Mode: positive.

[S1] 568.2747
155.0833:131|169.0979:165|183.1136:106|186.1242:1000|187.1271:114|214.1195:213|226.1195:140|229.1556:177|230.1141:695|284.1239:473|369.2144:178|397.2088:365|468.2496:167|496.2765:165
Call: Unknown. Elutes at 5.0 min.

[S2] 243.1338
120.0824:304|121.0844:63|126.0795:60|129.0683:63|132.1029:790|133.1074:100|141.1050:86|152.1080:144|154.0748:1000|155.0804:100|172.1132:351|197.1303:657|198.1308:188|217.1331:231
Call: Ion C11H19N2O4+, likely [M+H]+ of C11H18N2O4; structure open. Elutes at 5.0 min.
Ranked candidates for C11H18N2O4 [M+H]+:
  Pyroglutamylleucine, CC(C)CC(NC(=O)C1CCC(=O)N1)C(=O)O, p=9%
  PyroglutamylIsoleucine, CCC(C)C(NC(=O)C1CCC(=O)N1)C(=O)O, p=4%
  none of these, p=87%
Fragment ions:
  120.0824 = C8H10N+ (loss of C3H9NO4)
  132.1029 = C6H14NO2+ (loss of C5H5NO2)
  152.1080 = C9H14NO+ (loss of C2H5NO3)
  154.0748 = C7H10N2O2+•
  197.1303 = C10H17N2O2+ (loss of CH2O2)

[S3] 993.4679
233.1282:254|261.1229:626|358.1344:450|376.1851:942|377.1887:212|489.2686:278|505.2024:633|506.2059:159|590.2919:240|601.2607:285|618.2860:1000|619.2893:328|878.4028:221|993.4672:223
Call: Ion C47H65N10O14+, likely [M+H]+ of C47H64N10O14; structure open. Elutes at 5.1 min.
Fragment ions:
  261.1229 = C10H13N8O+
  878.4028 = C43H56N7O13+ (loss of C4H9N3O)
  993.4672 = precursor

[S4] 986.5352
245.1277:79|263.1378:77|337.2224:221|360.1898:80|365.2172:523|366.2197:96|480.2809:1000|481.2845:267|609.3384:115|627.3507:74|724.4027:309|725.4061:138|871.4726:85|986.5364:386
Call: Tentatively CCC(C)C(NC(=O)C1CCCN1C(=O)CNC(=O)C1CCCN1C(=O)C(Cc1ccccc1)NC(=O)C1CCCN1C(=O)C(Cc1ccc(O)cc1)NC(=O)C(N)C(C)C)C(=O)N1CCCC1C(=O)O or a related isomer (C51H71N9O11, [M+H]+). Class: Carboxylic acids and derivatives. Elutes at 5.2 min.
Ranked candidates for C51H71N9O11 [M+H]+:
  CCC(C)C(NC(=O)C1CCCN1C(=O)CNC(=O)C1CCCN1C(=O)C(Cc1ccccc1)NC(=O)C1CCCN1C(=O)C(Cc1ccc(O)cc1)NC(=O)C(N)C(C)C)C(=O)N1CCCC1C(=O)O, p=53%
  CC(C)CC(NC(=O)C1CCCN1C(=O)CNC(=O)C1CCCN1C(=O)C(Cc1ccccc1)NC(=O)C1CCCN1C(=O)C(Cc1ccc(O)cc1)NC(=O)C(N)C(C)C)C(=O)N1CCCC1C(=O)O (in silico), p=3%
  none of these, p=44%
Fragment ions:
  245.1277 = C10H13N8+
  871.4726 = C46H63N8O9+ (loss of C5H9NO2)
  986.5364 = precursor

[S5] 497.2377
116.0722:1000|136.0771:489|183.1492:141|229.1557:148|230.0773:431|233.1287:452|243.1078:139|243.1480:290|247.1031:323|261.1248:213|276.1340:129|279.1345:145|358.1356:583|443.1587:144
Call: By mass alone: 136.0771 C8H10NO+. Commonly read as 136.0771 (tyrosine immonium), though other structures fit. Elutes at 5.2 min.

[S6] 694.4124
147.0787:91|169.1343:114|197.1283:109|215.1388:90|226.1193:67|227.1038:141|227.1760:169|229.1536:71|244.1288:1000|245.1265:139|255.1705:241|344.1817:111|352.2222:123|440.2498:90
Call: Ion C33H56N7O9+, likely [M+H]+ of C33H55N7O9; structure open. Elutes at 5.2 min.
Fragment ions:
  169.1343 = C9H17N2O+
  226.1193 = C10H16N3O3+
  227.1760 = C12H23N2O2+
  244.1288 = C8H16N6O3+•
  245.1265 = C9H17N4O4+

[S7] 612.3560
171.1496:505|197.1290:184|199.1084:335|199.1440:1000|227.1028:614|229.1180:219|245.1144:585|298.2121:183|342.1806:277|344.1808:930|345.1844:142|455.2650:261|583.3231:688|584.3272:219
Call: Unassigned. Elutes at 5.2 min.

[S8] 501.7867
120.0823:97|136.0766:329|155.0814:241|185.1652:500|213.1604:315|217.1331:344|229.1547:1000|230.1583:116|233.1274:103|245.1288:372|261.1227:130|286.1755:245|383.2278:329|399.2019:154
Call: By mass alone: 136.0766 C8H10NO+, 120.0823 C8H10N+. Commonly read as 136.0766 (tyrosine immonium), though other structures fit. Elutes at 5.3 min.

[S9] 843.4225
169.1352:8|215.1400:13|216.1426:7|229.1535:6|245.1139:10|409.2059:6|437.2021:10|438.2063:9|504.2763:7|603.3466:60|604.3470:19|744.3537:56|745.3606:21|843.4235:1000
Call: Ion C38H60N8NaO12+, likely [M+Na]+ of C38H60N8O12; structure open. This ion alone may not settle the call. Elutes at 5.5 min.
Fragment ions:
  169.1352 = C9H17N2O+
  215.1400 = C10H19N2O3+
  744.3537 = C33H51N7NaO11+ (loss of C5H9NO)
  843.4235 = precursor

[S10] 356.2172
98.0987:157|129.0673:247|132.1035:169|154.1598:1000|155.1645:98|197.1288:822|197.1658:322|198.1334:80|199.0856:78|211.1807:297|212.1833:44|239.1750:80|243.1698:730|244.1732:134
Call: Tentative composition C17H30N3O5+. Elutes at 5.6 min.
Fragment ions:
  129.0673 = C5H9N2O2+
  132.1035 = C6H14NO2+
  154.1598 = C10H20N+
  197.1288 = C10H17N2O2+ (loss of C7H13NO3)
  197.1658 = C11H21N2O+ (loss of C6H9NO4)
  211.1807 = C12H23N2O+ (loss of C5H7NO4)

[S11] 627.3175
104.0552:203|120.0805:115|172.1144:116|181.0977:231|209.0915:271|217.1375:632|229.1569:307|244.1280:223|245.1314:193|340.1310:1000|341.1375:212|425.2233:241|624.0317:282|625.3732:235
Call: Unknown. Elutes at 5.6 min.

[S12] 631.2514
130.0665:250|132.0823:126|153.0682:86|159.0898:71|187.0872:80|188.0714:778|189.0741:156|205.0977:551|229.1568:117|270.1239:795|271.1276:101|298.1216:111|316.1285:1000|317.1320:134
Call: Tentative composition C32H35N6O8+. Elutes at 5.7 min.
Fragment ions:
  130.0665 = C9H8N+
  132.0823 = C9H10N+
  187.0872 = C11H11N2O+
  188.0714 = C11H10NO2+
  205.0977 = C11H13N2O2+
  229.1568 = C11H21N2O3+

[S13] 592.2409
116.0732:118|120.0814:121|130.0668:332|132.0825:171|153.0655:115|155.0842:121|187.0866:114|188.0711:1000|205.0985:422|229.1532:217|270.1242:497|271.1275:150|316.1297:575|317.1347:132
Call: Tentative composition C30H34N5O8+. Elutes at 5.7 min.
Ranked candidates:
  O=C(O)CCC(NC(=O)C(Cc1c[nH]c2ccccc12)NC(=O)C1CCC(=O)N1)C(=O)NC(Cc1ccccc1)C(=O)O as [M+H]+ (in silico), p=6%
  NC(CCC(=O)O)C(=O)NC(Cc1c[nH]c2ccccc12)C(=O)NC(CCC(=O)O)C(=O)NC(Cc1ccccc1)C(=O)O as [M+H-H2O]+ (in silico), p=4%
  none of these, p=90%
Fragment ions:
  120.0814 = C8H10N+
  130.0668 = C9H8N+
  153.0655 = C5H7N5O+•
  187.0866 = C11H11N2O+
  188.0711 = C11H10NO2+
  205.0985 = C11H13N2O2+
  270.1242 = C15H16N3O2+
  316.1297 = C16H18N3O4+

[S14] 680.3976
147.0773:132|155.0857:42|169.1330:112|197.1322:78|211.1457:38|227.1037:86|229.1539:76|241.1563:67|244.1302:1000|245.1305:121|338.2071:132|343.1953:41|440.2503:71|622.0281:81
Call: Ion C32H54N7O9+, likely [M+H]+ of C32H53N7O9; structure open. Elutes at 5.7 min.
Fragment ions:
  147.0773 = C5H11N2O3+
  155.0857 = C12H11+
  241.1563 = C12H21N2O3+
  245.1305 = C14H17N2O2+

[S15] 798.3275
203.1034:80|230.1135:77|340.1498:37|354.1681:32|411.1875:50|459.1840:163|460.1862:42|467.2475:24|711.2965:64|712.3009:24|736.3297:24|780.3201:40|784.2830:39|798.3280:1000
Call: Tentative composition C35H49N7NaO13+. Elutes at 5.8 min.
Fragment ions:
  711.2965 = C32H44N6NaO11+ (loss of C3H5NO2)
  736.3297 = C34H47N7NaO10+ (loss of CH2O3)
  780.3201 = C35H47N7NaO12+ (loss of H2O)
  798.3280 = precursor

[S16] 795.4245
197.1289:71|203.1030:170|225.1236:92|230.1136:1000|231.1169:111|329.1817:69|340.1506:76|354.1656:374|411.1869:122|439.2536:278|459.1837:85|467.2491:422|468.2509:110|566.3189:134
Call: Ion C36H59N8O12+, likely [M+H]+ of C36H58N8O12; structure open. Elutes at 5.8 min.
Ranked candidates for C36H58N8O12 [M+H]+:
  CCC(C)C(NC(=O)C(CCC(=O)O)NC(=O)C(CC(C)C)NC(=O)C1CCC(=O)N1)C(=O)NC(C(=O)N1CCCC1C(=O)NC(CC(N)=O)C(=O)O)C(C)C (in silico), p=8%
  CCC(C)C(NC(=O)C1CCC(=O)N1)C(=O)NC(CCC(=O)O)C(=O)NC(C(=O)NC(C(=O)N1CCCC1C(=O)NC(CC(N)=O)C(=O)O)C(C)C)C(C)CC (in silico), p=3%
  none of these, p=89%
Fragment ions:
  197.1289 = C10H17N2O2+
  203.1030 = C8H15N2O4+
  225.1236 = C11H17N2O3+

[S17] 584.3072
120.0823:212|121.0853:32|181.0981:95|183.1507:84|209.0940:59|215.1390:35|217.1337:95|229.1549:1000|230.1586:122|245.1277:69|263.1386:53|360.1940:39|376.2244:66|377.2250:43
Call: Ion C30H42N5O7+, likely [M+H]+ of C30H41N5O7; structure open. Class: Polypeptides. Elutes at 5.9 min.
Fragment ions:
  120.0823 = C8H10N+
  181.0981 = C9H13N2O2+
  183.1507 = C10H19N2O+
  209.0940 = C10H13N2O3+
  217.1337 = C13H17N2O+
  229.1549 = C11H21N2O3+
  376.2244 = C20H30N3O4+
  377.2250 = C24H29N2O2+

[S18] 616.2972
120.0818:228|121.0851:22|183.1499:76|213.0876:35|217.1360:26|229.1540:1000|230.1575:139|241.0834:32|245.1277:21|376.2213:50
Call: Ion C30H42N5O9+, likely [M+H]+ of C30H41N5O9; structure open. Elutes at 5.9 min.
Ranked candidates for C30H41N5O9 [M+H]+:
  CCC(C)C(NC(=O)C1CCCN1C(=O)C(Cc1ccccc1)NC(=O)C(CCC(=O)O)NC(=O)C1CCC(=O)N1)C(=O)O (in silico), p=7%
  CC(C)CC(NC(=O)C1CCCN1C(=O)C(Cc1ccccc1)NC(=O)C(CCC(=O)O)NC(=O)C1CCC(=O)N1)C(=O)O (in silico), p=4%
  none of these, p=89%
Fragment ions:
  120.0818 = C8H10N+
  183.1499 = C10H19N2O+
  376.2213 = C15H30N5O6+

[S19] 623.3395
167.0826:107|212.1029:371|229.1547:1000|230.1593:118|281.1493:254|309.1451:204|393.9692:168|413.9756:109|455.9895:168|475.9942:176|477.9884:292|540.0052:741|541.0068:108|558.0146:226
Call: Tentative composition C29H47N6O9+. This ion alone may not settle the call. Elutes at 5.9 min.

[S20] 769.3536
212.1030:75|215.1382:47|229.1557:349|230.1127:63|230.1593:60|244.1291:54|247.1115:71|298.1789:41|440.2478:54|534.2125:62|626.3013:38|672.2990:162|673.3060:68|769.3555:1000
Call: Ion C39H50N6NaO9+, likely [M+Na]+ of C39H50N6O9; structure open. This ion alone may not settle the call. Elutes at 6.0 min.
Fragment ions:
  215.1382 = C8H20N2NaO3+
  229.1557 = C11H21N2O3+
  230.1127 = C7H17N3NaO4+
  672.2990 = C37H42N3O9+ (loss of C2H8N3Na)
  769.3555 = precursor

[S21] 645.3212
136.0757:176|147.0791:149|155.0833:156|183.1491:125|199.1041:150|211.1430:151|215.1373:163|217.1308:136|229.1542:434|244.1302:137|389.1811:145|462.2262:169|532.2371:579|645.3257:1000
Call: Ion C29H46N6NaO9+, likely [M+Na]+ of C29H46N6O9; structure open. A better scan would help confirm this. Elutes at 6.0 min.
Fragment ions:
  136.0757 = C8H10NO+
  147.0791 = C8H12NaO+
  199.1041 = C4H15N4O5+
  211.1430 = C9H20N2NaO2+
  215.1373 = C8H20N2NaO3+
  229.1542 = C9H22N2NaO3+
  244.1302 = C10H18N3O4+
  532.2371 = C23H35N5NaO8+ (loss of C6H11NO)
  645.3257 = precursor

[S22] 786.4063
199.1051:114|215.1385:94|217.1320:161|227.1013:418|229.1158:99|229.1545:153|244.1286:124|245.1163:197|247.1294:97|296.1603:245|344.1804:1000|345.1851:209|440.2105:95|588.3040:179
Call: Ion C38H56N7O11+, likely [M+H]+ of C38H55N7O11; structure open. Elutes at 6.0 min.
Fragment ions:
  199.1051 = C4H15N4O5+
  229.1158 = C5H17N4O6+
  244.1286 = C8H16N6O3+•
  245.1163 = C11H13N6O+
  247.1294 = C10H19N2O5+
  344.1804 = C10H26N5O8+

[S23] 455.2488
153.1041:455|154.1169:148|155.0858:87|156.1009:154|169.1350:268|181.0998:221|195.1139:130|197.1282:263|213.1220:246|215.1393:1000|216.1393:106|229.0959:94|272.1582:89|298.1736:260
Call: By mass alone: 169.1350 C9H17N2O+, 155.0858 C12H11+. Elutes at 6.0 min.

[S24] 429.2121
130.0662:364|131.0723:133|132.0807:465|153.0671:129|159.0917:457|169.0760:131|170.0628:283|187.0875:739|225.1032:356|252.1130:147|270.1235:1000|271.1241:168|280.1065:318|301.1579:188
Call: Ion C22H29N4O5+, likely [M+H]+ of C22H28N4O5; structure open. Elutes at 6.1 min.
Ranked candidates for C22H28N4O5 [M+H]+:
  CC(C)CC(NC(=O)C(Cc1c[nH]c2ccccc12)NC(=O)C1CCC(=O)N1)C(=O)O (in silico), p=8%
  CCC(C)C(NC(=O)C(Cc1c[nH]c2ccccc12)NC(=O)C1CCC(=O)N1)C(=O)O (in silico), p=4%
  none of these, p=88%
Fragment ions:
  130.0662 = C9H8N+
  132.0807 = C9H10N+
  153.0671 = C7H9N2O2+
  159.0917 = C10H11N2+
  169.0760 = C11H9N2+
  187.0875 = C11H11N2O+
  225.1032 = C14H13N2O+
  252.1130 = C15H14N3O+ (loss of C7H15NO4)
  270.1235 = C15H16N3O2+ (loss of C7H13NO3)
  280.1065 = C13H16N2O5+•
  301.1579 = C17H21N2O3+ (loss of C5H8N2O2)

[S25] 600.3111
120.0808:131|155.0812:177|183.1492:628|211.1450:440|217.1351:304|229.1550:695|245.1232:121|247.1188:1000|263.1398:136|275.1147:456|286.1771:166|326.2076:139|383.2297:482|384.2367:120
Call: By mass alone: 120.0808 C8H10N+. Elutes at 6.1 min.

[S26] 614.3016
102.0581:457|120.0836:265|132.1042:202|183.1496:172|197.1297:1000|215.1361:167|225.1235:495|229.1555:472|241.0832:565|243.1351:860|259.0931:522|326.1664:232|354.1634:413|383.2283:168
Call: Tentative composition C27H44N5O11+. A better scan would help confirm this. Elutes at 6.1 min.
Fragment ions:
  183.1496 = C10H19N2O+
  197.1297 = C10H17N2O2+
  225.1235 = C11H17N2O3+
  229.1555 = C11H21N2O3+
  241.0832 = C10H13N2O5+
  243.1351 = C11H19N2O4+
  259.0931 = C10H15N2O6+
  326.1664 = C22H20N3+
  354.1634 = C11H24N5O8+
  383.2283 = C17H35O9+

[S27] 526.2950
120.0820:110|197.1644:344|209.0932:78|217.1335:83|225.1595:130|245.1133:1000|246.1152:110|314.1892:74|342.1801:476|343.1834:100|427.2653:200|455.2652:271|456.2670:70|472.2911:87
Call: By mass alone: 120.0820 C8H10N+. Elutes at 6.1 min.

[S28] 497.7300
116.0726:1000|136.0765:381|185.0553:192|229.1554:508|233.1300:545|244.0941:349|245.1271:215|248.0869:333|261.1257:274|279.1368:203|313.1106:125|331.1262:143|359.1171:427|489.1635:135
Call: No confident match or formula. Elutes at 6.2 min.

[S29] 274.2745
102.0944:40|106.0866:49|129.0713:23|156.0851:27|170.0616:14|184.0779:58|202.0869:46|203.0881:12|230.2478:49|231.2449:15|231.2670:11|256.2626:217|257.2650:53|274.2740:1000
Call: The ion is C16H36NO2+. A better scan would help confirm this. Elutes at 6.2 min.

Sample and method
Organism: Cutibacterium acnes
Mass spectrometer: maXis
Preparation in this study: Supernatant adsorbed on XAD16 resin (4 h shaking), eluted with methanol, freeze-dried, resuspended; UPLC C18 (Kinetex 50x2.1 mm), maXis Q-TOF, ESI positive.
Material: culture supernatant XAD16 extract
Strain: KPA171202
Treatment: monoculture
Setting: anaerobic culture
Medium: BHI liquid medium
Method: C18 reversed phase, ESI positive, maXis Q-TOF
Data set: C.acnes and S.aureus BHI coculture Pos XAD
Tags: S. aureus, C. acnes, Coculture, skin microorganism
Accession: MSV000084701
